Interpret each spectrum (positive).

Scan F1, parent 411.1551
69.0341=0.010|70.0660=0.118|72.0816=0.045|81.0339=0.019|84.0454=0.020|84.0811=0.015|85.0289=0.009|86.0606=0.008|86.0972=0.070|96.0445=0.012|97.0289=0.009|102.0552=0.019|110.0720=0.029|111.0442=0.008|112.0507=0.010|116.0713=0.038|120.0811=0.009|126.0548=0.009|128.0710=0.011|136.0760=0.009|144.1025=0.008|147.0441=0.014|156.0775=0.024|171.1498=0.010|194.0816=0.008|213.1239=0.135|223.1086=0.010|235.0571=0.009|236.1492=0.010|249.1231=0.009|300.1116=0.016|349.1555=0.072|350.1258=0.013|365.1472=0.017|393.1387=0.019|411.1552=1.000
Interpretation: Fragments with one fitting formula: 171.1498 C9H19N2O+, 156.0775 C6H10N3O2+, 144.1025 C7H14NO2+, 136.0760 C8H10NO+, 128.0710 C6H10NO2+, 120.0811 C8H10N+, 116.0713 C5H10NO2+, 112.0507 C4H6N3O+, 111.0442 C6H7O2+, 110.0720 C5H8N3+, 102.0552 C4H8NO2+, 97.0289 C5H5O2+, 96.0445 C5H6NO+, 86.0972 C5H12N+, 86.0606 C4H8NO+, 85.0289 C4H5O2+, 84.0811 C5H10N+, 81.0339 C5H5O+, 72.0816 C4H10N+, 70.0660 C4H8N+, 69.0341 C4H5O+. Often a marker: 110.0720 (histidine immonium), 86.0972 (leucine or isoleucine immonium), 70.0660 (proline immonium); isomers are possible. Formula: undetermined. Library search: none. RT 6.7 min.

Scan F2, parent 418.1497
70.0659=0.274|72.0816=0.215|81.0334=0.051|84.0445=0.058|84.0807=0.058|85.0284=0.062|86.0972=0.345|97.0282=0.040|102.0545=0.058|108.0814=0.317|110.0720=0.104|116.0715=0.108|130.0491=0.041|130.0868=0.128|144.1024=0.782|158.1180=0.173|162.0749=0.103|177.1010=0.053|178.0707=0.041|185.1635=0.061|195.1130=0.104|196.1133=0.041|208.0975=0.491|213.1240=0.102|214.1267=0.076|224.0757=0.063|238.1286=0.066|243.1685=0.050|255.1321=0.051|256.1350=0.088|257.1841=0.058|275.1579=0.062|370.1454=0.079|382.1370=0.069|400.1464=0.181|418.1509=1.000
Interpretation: Fragments with one fitting formula: 158.1180 C8H16NO2+, 144.1024 C7H14NO2+, 130.0868 C6H12NO2+, 116.0715 C5H10NO2+, 110.0720 C5H8N3+, 108.0814 C7H10N+, 86.0972 C5H12N+, 85.0284 C4H5O2+, 84.0807 C5H10N+, 84.0445 C4H6NO+, 72.0816 C4H10N+, 70.0659 C4H8N+. Often a marker: 86.0972 (leucine or isoleucine immonium), 70.0659 (proline immonium); isomers are possible. Formula: undetermined. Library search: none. RT 6.7 min.

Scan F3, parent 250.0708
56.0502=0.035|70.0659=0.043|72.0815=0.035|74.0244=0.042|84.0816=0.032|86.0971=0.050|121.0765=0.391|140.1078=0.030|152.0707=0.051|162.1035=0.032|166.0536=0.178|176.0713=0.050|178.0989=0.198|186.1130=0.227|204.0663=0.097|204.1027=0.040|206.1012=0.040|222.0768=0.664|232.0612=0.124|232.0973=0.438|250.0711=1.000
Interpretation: Tentative composition C12H12NO5+. Another ion of the same compound would help confirm this. RT 6.7 min.

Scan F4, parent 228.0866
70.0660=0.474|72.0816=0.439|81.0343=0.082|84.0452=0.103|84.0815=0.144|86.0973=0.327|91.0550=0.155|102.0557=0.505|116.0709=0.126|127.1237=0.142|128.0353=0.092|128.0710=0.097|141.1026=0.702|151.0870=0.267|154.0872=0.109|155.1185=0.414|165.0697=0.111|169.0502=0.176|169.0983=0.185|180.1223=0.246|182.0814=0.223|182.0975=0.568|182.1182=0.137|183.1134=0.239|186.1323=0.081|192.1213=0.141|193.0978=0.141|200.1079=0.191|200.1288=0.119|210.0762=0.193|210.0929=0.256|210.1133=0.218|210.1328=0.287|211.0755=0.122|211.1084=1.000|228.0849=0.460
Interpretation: Tentative composition C10H14NO5+. A better scan would help confirm this. RT 6.7 min.

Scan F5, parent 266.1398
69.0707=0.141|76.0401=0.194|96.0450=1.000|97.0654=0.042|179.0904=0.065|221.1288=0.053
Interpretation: Fragments with one fitting formula: 96.0450 C5H6NO+, 76.0401 C2H6NO2+, 69.0707 C5H9+. Formula: undetermined. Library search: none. RT 6.7 min.

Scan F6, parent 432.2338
70.0659=0.080 C4H8N+|86.0972=0.168 C5H12N+|110.0719=0.045 C5H8N3+|144.1023=1.000 C7H14NO2+|148.0611=0.043 C5H10NO4+|158.1180=0.211 C8H16NO2+|161.0602=0.123 C10H9O2+|257.1866=0.121 C13H25N2O3+|261.1456=0.066 C11H21N2O5+|324.1438=0.060|354.1540=0.052|371.1560=0.065|386.1825=0.043 C18H28NO8+|396.1646=0.067|414.1750=0.398
Interpretation: Ion C19H34N3O8+, likely [M+H]+ of C19H33N3O8; structure open. RT 6.7 min.

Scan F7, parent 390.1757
70.0660=0.502|72.0816=0.214|81.0341=0.075 C5H5O+|84.0451=0.072|84.0815=0.076|85.0292=0.095 C4H5O2+|86.0972=1.000|87.1004=0.132|96.0453=0.070|102.0558=0.147|110.0719=0.860|116.0712=0.322|130.0502=0.056|130.0868=0.208|132.1022=0.083|144.1022=0.167|149.0604=0.063 C9H9O2+|156.0776=0.071|164.1073=0.070 C10H14NO+|165.1116=0.077|196.1337=0.105 C11H18NO2+|197.1376=0.136|212.1291=0.062 C11H18NO3+|213.1319=0.068|230.1396=0.150 C11H20NO4+|231.1006=0.065|231.1426=0.251|244.1185=0.717 C11H18NO5+|245.1133=0.097|246.1909=0.054|249.1604=0.445|277.1562=0.205|324.2009=0.402|354.2117=0.136|372.1539=0.103|372.2241=0.130
Interpretation: Tentative composition C17H28NO9+. The call may need more than this one scan. RT 6.7 min.

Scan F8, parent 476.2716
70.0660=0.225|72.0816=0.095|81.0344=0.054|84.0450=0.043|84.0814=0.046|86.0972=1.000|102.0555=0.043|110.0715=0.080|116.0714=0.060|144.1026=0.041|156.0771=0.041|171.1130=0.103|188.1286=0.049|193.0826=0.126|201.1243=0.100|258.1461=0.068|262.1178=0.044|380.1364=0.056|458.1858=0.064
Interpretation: Fragments with one fitting formula: 116.0714 C5H10NO2+, 110.0715 C5H8N3+, 86.0972 C5H12N+, 81.0344 C5H5O+, 72.0816 C4H10N+, 70.0660 C4H8N+. Often a marker: 86.0972 (leucine or isoleucine immonium), 70.0660 (proline immonium); isomers are possible. Formula candidates: C20H38N5O8+ (score 0.09, explains 92%). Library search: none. RT 6.8 min.

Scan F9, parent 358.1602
70.0659=0.412 C4H8N+|72.0816=0.058 C4H10N+|74.0245=0.055 C2H4NO2+|84.0451=0.083 C4H6NO+|86.0972=0.431 C5H12N+|88.0401=0.221 C3H6NO2+|102.0557=0.046 C4H8NO2+|114.0555=0.048 C5H8NO2+|116.0348=0.155 C4H6NO3+|116.0712=0.194 C5H10NO2+|129.0663=0.190 C5H9N2O2+|132.1024=0.044 C6H14NO2+|134.0452=0.719 C4H8NO4+|148.0608=0.048 C5H10NO4+|181.0979=0.041 C9H13N2O2+|183.1132=0.055 C9H15N2O2+|193.0978=0.067 C10H13N2O2+|194.1007=0.076|195.1132=0.049 C10H15N2O2+|196.1164=0.065|197.1289=1.000 C10H17N2O2+|199.1083=0.094 C9H15N2O3+|200.0922=0.066 C9H14NO4+|211.1089=0.042 C10H15N2O3+|215.1398=0.128 C10H19N2O3+|225.1234=0.057 C11H17N2O3+|226.1082=0.164 C11H16NO4+|227.1028=0.073 C10H15N2O4+|243.1347=0.047 C11H19N2O4+|261.1452=0.043 C11H21N2O5+|312.1929=0.041
Interpretation: Ion C15H24N3O7+, likely [M+H]+ of C15H23N3O7; structure open. RT 6.8 min.

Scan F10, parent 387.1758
70.0659=0.904 C4H8N+|72.0817=0.487 C4H10N+|81.0341=0.165 C5H5O+|84.0450=0.129 C4H6NO+|85.0293=0.263 C4H5O2+|86.0972=1.000 C5H12N+|97.0291=0.531 C5H5O2+|110.0712=0.207|115.0394=0.179 C5H7O3+|116.0711=0.291 C5H10NO2+|127.0393=0.237 C6H7O3+|132.1023=0.147 C6H14NO2+|134.0973=0.180 C9H12N+|144.1025=0.499 C7H14NO2+|145.1062=0.177|157.0500=0.622 C7H9O4+|161.1085=0.139 C10H13N2+|162.1042=0.131 C11H14O+•|175.0613=0.160 C7H11O5+|175.1079=0.192 C7H15N2O3+|177.1029=0.495 C10H13N2O+|183.1131=0.237 C9H15N2O2+|185.1657=0.497 C10H21N2O+|192.0661=0.255 C10H10NO3+|195.1133=0.735 C10H15N2O2+|197.1291=0.532 C10H17N2O2+|209.1286=0.176 C11H17N2O2+|213.1244=0.413 C10H17N2O3+|213.1596=0.214|225.1235=0.183 C11H17N2O3+|243.1340=0.392 C11H19N2O4+|258.1126=0.875|303.1348=0.501 C16H19N2O4+|305.1497=0.125|333.1462=0.179 C17H21N2O5+|369.1299=0.477
Interpretation: Tentative composition C17H27N2O8+. Another ion of the same compound would help confirm this. RT 6.8 min.

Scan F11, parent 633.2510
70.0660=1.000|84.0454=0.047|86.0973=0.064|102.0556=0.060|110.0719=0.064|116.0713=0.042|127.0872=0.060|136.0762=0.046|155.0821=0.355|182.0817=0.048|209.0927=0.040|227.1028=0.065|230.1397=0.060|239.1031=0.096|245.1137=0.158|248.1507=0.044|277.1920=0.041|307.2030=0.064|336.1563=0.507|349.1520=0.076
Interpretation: Fragments with one fitting formula: 155.0821 C7H11N2O2+, 127.0872 C6H11N2O+, 110.0719 C5H8N3+, 102.0556 C4H8NO2+, 86.0973 C5H12N+, 70.0660 C4H8N+. Often a marker: 70.0660 (proline immonium); isomers are possible. Formula: undetermined. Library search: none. RT 6.8 min.

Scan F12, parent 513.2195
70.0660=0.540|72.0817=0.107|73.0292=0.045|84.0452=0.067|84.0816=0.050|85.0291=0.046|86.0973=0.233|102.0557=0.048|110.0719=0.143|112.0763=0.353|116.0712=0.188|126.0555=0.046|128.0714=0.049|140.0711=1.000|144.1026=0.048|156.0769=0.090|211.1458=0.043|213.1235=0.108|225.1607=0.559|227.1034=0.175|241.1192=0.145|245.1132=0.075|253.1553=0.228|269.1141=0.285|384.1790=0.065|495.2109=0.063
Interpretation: Fragments with one fitting formula: 156.0769 C6H10N3O2+, 140.0711 C7H10NO2+, 116.0712 C5H10NO2+, 112.0763 C6H10NO+, 110.0719 C5H8N3+, 86.0973 C5H12N+, 84.0452 C4H6NO+, 72.0817 C4H10N+, 70.0660 C4H8N+. Often a marker: 86.0973 (leucine or isoleucine immonium), 70.0660 (proline immonium); isomers are possible. Formula: undetermined. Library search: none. RT 6.8 min.

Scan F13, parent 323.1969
70.0659=0.067 C4H8N+|86.0973=0.049 C5H12N+|96.0451=0.185 C5H6NO+|162.0916=0.051 C10H12NO+|164.1075=1.000 C10H14NO+|177.1029=0.064 C10H13N2O+|180.1024=0.056 C10H14NO2+|195.1130=0.047 C10H15N2O2+|210.1132=0.144 C11H16NO3+|277.1918=0.166 C16H25N2O2+|288.1238=0.120|305.1517=0.070|306.1359=0.200|323.1978=0.500 precursor
Interpretation: Ion C17H27N2O4+, likely [M+H]+ of C17H26N2O4; structure open. Likely class: Carboxylic acids and derivatives. RT 6.8 min.

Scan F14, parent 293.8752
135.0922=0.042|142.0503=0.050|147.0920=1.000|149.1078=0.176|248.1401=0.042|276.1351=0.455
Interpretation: Formula: undetermined. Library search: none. RT 6.8 min.

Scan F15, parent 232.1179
70.0660=0.155 C4H8N+|72.0815=0.149 C4H10N+|73.0851=0.043|81.0341=0.064 C5H5O+|82.0659=1.000 C5H8N+|86.0972=0.120 C5H12N+|88.0765=0.115 C4H10NO+|97.0289=0.049 C5H5O2+|98.0606=0.053 C5H8NO+|100.0765=0.095 C5H10NO+|121.0656=0.059 C8H9O+|123.1049=0.122|127.0394=0.049 C6H7O3+|136.0761=0.048 C8H10NO+|137.0606=0.089 C8H9O2+|147.0923=0.044|149.1077=0.565|152.0348=0.445 C7H6NO3+|158.1184=0.079 C8H16NO2+|173.0477=0.053|173.0715=0.063|174.0552=0.102|186.0568=0.083|186.0926=0.042|186.1129=0.542 C9H16NO3+|186.1492=0.140|190.0875=0.040|196.0762=0.067|202.0505=0.050|204.0651=0.090|204.1024=0.055|214.0505=0.301|214.0867=0.243|214.1083=0.260 C10H16NO4+|214.1441=0.136|232.1182=0.259 precursor
Interpretation: Ion C10H18NO5+, likely [M+H]+ of C10H17NO5; structure open. RT 6.8 min.

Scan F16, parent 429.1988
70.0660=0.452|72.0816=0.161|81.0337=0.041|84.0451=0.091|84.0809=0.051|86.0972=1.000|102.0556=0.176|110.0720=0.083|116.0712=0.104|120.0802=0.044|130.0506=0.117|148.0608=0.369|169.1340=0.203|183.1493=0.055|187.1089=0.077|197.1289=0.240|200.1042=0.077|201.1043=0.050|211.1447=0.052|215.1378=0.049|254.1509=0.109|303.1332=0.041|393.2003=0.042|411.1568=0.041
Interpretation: Fragments with one fitting formula: 169.1340 C9H17N2O+, 130.0506 C5H8NO3+, 116.0712 C5H10NO2+, 110.0720 C5H8N3+, 102.0556 C4H8NO2+, 86.0972 C5H12N+, 84.0809 C5H10N+, 84.0451 C4H6NO+, 72.0816 C4H10N+, 70.0660 C4H8N+. Often a marker: 86.0972 (leucine or isoleucine immonium), 70.0660 (proline immonium); isomers are possible. Formula candidates: C19H25N8O4+ (score 0.10, explains 94%). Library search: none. RT 6.8 min.

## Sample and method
Source given for the study: cereal vinegar sediment (food)
Acquired on: Q Exactive HF-X
This injection: material: cereal vinegar sediment; method: positive mode, HSS T3, Q Exactive HF-X; extract: 80% methanol
Dataset: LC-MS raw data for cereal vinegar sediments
Tags: cereal vinegar sediment, LC-MS
